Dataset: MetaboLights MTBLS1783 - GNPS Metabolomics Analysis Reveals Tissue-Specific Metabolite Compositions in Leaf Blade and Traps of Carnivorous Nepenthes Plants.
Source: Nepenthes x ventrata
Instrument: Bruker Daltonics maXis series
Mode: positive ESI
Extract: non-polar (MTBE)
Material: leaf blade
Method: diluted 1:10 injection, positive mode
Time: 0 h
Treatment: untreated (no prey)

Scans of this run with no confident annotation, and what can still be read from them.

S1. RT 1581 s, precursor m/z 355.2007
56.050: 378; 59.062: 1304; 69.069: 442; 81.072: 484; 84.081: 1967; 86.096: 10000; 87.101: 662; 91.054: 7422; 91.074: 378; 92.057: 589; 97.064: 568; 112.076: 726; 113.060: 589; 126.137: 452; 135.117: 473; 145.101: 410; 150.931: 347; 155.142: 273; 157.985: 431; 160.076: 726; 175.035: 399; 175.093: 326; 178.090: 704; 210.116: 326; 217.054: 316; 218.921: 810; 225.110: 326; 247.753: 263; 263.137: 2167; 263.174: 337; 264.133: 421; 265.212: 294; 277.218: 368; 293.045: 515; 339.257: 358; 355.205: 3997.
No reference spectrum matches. No formula scored well. Fragments with one fitting formula: 113.060 C6H9O2+, 112.076 C6H10NO+, 91.054 C7H7+, 86.096 C5H12N+, 84.081 C5H10N+. Often a marker: 91.054 (benzyl or tropylium), 86.096 (leucine or isoleucine immonium), 84.081 (lysine or pipecolate immonium); isomers are possible.

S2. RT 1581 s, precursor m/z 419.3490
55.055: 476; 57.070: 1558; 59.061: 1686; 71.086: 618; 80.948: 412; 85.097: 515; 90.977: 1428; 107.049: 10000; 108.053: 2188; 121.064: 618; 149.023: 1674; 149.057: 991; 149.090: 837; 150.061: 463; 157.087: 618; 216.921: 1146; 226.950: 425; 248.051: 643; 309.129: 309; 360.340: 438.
[M+H]+ of C27H46O3; a weak lead is octadecyl 3-(4-hydroxyphenyl)propanoate, CCCCCCCCCCCCCCCCCCOC(=O)CCc1ccc(O)cc1 or something close to it. This scan alone may not settle the call. (p = 0.68).
Structure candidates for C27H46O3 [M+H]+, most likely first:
octadecyl 3-(4-hydroxyphenyl)propanoate, CCCCCCCCCCCCCCCCCCOC(=O)CCc1ccc(O)cc1 (0.68)
not listed (0.32)
Annotated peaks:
121.064 = C8H9O+
107.049 = C7H7O+
71.086 = C5H11+
57.070 = C4H9+
55.055 = C4H7+

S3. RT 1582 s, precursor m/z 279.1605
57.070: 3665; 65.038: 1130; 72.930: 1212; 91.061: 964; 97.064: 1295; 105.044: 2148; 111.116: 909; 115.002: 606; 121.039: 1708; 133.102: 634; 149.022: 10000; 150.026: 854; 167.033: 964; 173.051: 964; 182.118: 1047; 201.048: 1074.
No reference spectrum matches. No formula scored well. Fragments with one fitting formula: 115.002 C4H3O4+, 111.116 C8H15+, 105.044 C6H5N2+, 65.038 C5H5+, 57.070 C4H9+.

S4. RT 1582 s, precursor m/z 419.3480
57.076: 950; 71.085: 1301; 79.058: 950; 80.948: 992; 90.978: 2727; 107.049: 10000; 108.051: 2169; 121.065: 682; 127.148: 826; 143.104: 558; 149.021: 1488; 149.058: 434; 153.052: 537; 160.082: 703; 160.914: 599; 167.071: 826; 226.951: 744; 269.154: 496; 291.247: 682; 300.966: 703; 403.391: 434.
Tentative composition C27H47O3+. This scan alone may not settle the call. (p = 0.82).
Annotated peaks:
167.071 = C9H11O3+
127.148 = C9H19+
121.065 = C8H9O+
107.049 = C7H7O+
71.085 = C5H11+

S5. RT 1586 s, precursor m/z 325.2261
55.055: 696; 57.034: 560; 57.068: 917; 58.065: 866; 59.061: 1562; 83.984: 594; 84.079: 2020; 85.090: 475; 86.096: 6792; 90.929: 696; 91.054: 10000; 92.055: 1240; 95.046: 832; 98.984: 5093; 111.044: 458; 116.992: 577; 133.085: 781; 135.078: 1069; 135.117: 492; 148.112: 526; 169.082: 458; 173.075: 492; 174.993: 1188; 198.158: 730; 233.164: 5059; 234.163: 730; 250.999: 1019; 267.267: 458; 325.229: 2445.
[M]+ of C21H29N2O, probably Denatonium, CC[N+](CC)(CC(=O)Nc1c(C)cccc1C)Cc1ccccc1. Class: Carboxylic acids and derivatives. (p = 0.87).
Structure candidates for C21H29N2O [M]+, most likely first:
Denatonium, CC[N+](CC)(CC(=O)Nc1c(C)cccc1C)Cc1ccccc1 (0.87)
not listed (0.13)
Annotated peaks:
325.229 = precursor
233.164 = C14H21N2O+
148.112 = C10H14N+
135.117 = C10H15+
91.054 = C7H7+ benzyl/tropylium
86.096 = C5H12N+
59.061 = C2H7N2+
58.065 = C3H8N+
57.034 = C3H5O+
55.055 = C4H7+

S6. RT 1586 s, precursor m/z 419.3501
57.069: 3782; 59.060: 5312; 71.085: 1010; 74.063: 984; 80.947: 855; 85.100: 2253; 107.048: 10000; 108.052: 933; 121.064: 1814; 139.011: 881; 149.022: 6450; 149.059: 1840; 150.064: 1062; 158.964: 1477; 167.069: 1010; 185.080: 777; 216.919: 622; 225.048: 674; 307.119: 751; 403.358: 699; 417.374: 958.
Likely formula C27H46O3 ([M+H]+, ion C27H47O3+). Class: Fatty Acyls. This scan alone may not settle the call. (p = 0.92).
Structure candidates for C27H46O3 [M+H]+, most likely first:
octadecyl 3-(4-hydroxyphenyl)propanoate, CCCCCCCCCCCCCCCCCCOC(=O)CCc1ccc(O)cc1 (0.26)
not listed (0.74)
Annotated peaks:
149.059 = C9H9O2+
121.064 = C8H9O+
107.048 = C7H7O+
85.100 = C6H13+
71.085 = C5H11+
57.069 = C4H9+

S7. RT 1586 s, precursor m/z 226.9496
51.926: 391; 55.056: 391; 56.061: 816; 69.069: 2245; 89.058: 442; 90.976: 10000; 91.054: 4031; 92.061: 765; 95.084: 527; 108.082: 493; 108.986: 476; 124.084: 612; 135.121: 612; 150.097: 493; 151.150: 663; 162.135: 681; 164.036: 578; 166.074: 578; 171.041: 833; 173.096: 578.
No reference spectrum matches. No formula scored well.

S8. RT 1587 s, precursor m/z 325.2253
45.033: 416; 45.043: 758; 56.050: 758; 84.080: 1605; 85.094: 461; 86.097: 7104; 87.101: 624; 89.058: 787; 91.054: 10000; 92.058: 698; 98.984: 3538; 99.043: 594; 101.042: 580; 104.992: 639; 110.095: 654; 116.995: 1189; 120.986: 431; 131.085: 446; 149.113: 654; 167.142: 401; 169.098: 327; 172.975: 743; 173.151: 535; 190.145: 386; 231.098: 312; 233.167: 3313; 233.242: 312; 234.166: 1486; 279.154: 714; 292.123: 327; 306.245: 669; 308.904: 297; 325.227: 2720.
[M]+ of C21H29N2O, probably Denatonium, CC[N+](CC)(CC(=O)Nc1c(C)cccc1C)Cc1ccccc1. This scan alone may not settle the call. (p = 0.84).
Structure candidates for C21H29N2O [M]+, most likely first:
Denatonium, CC[N+](CC)(CC(=O)Nc1c(C)cccc1C)Cc1ccccc1 (0.84)
not listed (0.16)
Annotated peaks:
325.227 = precursor
131.085 = C10H11+
110.095 = C7H12N+
91.054 = C7H7+ benzyl/tropylium
86.097 = C5H12N+
84.080 = C5H10N+
56.050 = C3H6N+
45.033 = C2H5O+

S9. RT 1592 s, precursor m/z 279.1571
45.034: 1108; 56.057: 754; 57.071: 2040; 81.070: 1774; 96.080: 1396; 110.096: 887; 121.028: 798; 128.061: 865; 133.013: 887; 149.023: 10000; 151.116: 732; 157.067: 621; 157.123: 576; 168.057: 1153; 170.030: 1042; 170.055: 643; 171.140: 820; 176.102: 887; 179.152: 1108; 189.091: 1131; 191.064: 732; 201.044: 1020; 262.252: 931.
Likely formula C16H22O4 ([M+H]+, ion C16H23O4+). Class: Benzene and substituted derivatives. (p = 0.89).
Structure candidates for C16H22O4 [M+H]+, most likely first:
Dibutyl phthalate, CCCCOC(=O)c1ccccc1C(=O)OCCCC (0.39)
Diisobutyl phthalate, CC(C)COC(=O)c1ccccc1C(=O)OCC(C)C (0.08)
O=C1CCC2(CC1)OOC1(O2)C2CC3CC(C2)CC1C3 (0.07)
Butyl isobutyl phthalate, CCCCOC(=O)c1ccccc1C(=O)OCC(C)C (0.04)
not listed (0.42)
Annotated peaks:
189.091 = C12H13O2+
157.123 = C9H17O2+
149.023 = C8H5O3+
121.028 = C7H5O2+
81.070 = C6H9+
45.034 = C2H5O+

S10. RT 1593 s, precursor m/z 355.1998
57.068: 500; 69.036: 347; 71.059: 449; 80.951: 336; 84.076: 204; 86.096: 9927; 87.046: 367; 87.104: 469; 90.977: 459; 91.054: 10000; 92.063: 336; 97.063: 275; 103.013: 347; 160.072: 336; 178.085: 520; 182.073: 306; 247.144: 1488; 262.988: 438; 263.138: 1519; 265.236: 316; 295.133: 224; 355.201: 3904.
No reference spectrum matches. Candidate ion formulas, none certain: C21H27N2O3+ (60% of fragment height). If right, neutral C21H26N2O3, [M+H]+. If C21H27N2O3+: fragment formulas: 263.138 C14H19N2O3+, 247.144 C14H19N2O2+, 91.054 C7H7+, 86.096 C5H12N+.

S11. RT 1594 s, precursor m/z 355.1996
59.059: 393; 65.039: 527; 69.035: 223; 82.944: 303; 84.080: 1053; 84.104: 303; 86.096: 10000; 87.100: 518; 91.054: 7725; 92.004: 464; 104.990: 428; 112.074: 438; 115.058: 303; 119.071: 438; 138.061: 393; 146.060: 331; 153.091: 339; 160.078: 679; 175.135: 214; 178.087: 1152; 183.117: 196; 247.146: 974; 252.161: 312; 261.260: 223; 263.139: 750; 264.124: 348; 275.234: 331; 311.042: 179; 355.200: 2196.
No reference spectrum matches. Candidate ion formulas, none certain: C21H27N2O3+ (63% of fragment height). If right, neutral C21H26N2O3, [M+H]+. If C21H27N2O3+: peaks explained: 263.139 C14H19N2O3+, 178.087 C10H12NO2+, 91.054 C7H7+, 86.096 C5H12N+, 84.080 C5H10N+, 65.039 C5H5+.

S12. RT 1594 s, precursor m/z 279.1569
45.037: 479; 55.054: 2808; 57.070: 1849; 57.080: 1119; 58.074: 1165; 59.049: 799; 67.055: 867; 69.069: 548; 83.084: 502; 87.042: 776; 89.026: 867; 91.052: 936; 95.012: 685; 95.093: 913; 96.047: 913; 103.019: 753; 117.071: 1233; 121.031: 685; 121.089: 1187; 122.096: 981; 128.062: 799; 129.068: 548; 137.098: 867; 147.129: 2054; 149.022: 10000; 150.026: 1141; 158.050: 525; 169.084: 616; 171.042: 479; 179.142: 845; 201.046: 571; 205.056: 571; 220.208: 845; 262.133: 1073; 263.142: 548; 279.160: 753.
Likely formula C16H22O4 ([M+H]+, ion C16H23O4+). Class: Benzene and substituted derivatives. (p = 0.84).
Structure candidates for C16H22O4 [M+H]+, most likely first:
Dibutyl phthalate, CCCCOC(=O)c1ccccc1C(=O)OCCCC (0.35)
Diisobutyl phthalate, CC(C)COC(=O)c1ccccc1C(=O)OCC(C)C (0.09)
Octyl hydrogen phthalate, CCCCCCCCOC(=O)c1ccccc1C(=O)O (0.04)
Butyl isobutyl phthalate, CCCCOC(=O)c1ccccc1C(=O)OCC(C)C (0.04)
not listed (0.48)
Annotated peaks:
279.160 = precursor
179.142 = C12H19O+
149.022 = C8H5O3+
95.012 = C5H3O2+
67.055 = C5H7+
59.049 = C3H7O+
57.070 = C4H9+
55.054 = C4H7+

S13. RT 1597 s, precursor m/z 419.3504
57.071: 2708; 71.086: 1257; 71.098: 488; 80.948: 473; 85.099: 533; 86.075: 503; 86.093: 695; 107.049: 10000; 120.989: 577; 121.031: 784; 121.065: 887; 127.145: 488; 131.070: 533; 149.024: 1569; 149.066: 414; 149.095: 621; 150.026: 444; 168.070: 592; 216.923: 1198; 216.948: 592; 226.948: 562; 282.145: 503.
Likely formula C27H46O3 ([M+H]+, ion C27H47O3+). This scan alone may not settle the call. (p = 0.92).
Structure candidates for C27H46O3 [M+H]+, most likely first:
octadecyl 3-(4-hydroxyphenyl)propanoate, CCCCCCCCCCCCCCCCCCOC(=O)CCc1ccc(O)cc1 (0.30)
3-(4-octadecoxyphenyl)propanoic acid, CCCCCCCCCCCCCCCCCCOc1ccc(CCC(=O)O)cc1 (0.03)
not listed (0.67)
Annotated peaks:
131.070 = C6H11O3+
121.065 = C8H9O+
107.049 = C7H7O+
71.086 = C5H11+
57.071 = C4H9+

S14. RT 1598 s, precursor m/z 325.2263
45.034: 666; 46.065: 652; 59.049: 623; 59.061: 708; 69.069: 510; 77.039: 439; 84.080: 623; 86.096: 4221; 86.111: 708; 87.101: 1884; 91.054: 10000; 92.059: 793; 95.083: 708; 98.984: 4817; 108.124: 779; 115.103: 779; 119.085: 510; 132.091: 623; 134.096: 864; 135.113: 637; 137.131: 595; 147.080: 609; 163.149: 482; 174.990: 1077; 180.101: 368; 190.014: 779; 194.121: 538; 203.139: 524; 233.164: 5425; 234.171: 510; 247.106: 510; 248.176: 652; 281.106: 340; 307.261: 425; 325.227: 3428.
[M]+ of C21H29N2O, probably Denatonium, CC[N+](CC)(CC(=O)Nc1c(C)cccc1C)Cc1ccccc1. Class: Carboxylic acids and derivatives. (p = 0.86).
Structure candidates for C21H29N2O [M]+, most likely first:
Denatonium, CC[N+](CC)(CC(=O)Nc1c(C)cccc1C)Cc1ccccc1 (0.86)
not listed (0.14)
Annotated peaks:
325.227 = precursor
233.164 = C14H21N2O+
163.149 = C12H19+
147.080 = C10H11O+
134.096 = C9H12N+
119.085 = C9H11+
91.054 = C7H7+ benzyl/tropylium
86.096 = C5H12N+
84.080 = C5H10N+
77.039 = C6H5+ phenyl
69.069 = C5H9+
59.061 = C2H7N2+
59.049 = C3H7O+
46.065 = C2H8N+
45.034 = C2H5O+

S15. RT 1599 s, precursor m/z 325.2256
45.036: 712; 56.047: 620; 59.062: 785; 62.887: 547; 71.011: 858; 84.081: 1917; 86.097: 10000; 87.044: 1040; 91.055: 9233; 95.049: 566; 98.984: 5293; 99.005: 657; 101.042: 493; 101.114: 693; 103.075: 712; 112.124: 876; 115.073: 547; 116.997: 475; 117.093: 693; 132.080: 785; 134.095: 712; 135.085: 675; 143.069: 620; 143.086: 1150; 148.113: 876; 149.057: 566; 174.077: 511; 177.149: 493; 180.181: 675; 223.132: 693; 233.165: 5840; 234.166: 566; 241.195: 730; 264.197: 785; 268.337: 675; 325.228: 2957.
[M]+ of C21H29N2O, probably Denatonium, CC[N+](CC)(CC(=O)Nc1c(C)cccc1C)Cc1ccccc1. Class: Carboxylic acids and derivatives. (p = 0.85).
Structure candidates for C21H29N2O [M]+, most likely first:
Denatonium, CC[N+](CC)(CC(=O)Nc1c(C)cccc1C)Cc1ccccc1 (0.85)
not listed (0.15)
Annotated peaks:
325.228 = precursor
241.195 = C18H25+
233.165 = C14H21N2O+
148.113 = C10H14N+
143.086 = C11H11+
134.095 = C9H12N+
132.080 = C9H10N+
95.049 = C6H7O+
91.055 = C7H7+ benzyl/tropylium
86.097 = C5H12N+
84.081 = C5H10N+

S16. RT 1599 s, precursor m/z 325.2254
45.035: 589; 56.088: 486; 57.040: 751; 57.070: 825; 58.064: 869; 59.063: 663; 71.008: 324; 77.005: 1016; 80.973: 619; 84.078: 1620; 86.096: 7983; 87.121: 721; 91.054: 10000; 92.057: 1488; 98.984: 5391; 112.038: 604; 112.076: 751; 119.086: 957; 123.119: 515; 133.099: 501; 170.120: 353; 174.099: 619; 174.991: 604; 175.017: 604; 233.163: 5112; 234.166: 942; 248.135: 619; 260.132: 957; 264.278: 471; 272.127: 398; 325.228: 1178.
[M]+ of C21H29N2O, probably Denatonium, CC[N+](CC)(CC(=O)Nc1c(C)cccc1C)Cc1ccccc1. Class: Carboxylic acids and derivatives. This scan alone may not settle the call. (p = 0.84).
Structure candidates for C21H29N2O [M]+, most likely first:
Denatonium, CC[N+](CC)(CC(=O)Nc1c(C)cccc1C)Cc1ccccc1 (0.84)
not listed (0.16)
Annotated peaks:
325.228 = precursor
119.086 = C9H11+
112.076 = C6H10NO+
91.054 = C7H7+ benzyl/tropylium
86.096 = C5H12N+
57.070 = C4H9+
